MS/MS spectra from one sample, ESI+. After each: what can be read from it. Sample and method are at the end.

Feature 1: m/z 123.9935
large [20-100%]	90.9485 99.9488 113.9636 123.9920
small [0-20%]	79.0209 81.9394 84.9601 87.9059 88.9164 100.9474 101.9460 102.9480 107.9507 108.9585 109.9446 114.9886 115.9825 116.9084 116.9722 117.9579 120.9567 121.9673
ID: Likely inorganic or metal-containing ion. Retention 15.0 min.

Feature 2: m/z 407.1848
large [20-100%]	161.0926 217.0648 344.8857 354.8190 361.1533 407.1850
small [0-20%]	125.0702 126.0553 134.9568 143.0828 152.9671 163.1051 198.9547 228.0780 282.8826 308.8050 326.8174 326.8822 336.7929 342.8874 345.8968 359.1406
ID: By mass alone: 126.0553 C6H8NO2+. Retention 15.0 min.

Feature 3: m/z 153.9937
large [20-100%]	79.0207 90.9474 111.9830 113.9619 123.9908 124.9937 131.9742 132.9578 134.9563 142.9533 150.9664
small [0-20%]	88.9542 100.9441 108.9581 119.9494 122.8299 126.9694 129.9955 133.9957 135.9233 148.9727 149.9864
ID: Likely inorganic or metal-containing ion. Retention 15.0 min.

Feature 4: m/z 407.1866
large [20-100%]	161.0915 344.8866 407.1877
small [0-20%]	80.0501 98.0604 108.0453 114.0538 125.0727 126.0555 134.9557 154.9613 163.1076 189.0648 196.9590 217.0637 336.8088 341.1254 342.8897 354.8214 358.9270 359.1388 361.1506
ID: By mass alone: 126.0555 C6H8NO2+, 98.0604 C5H8NO+, 80.0501 C5H6N+. Retention 15.0 min.

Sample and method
Acquired on: maXis
Run type: blank
Title: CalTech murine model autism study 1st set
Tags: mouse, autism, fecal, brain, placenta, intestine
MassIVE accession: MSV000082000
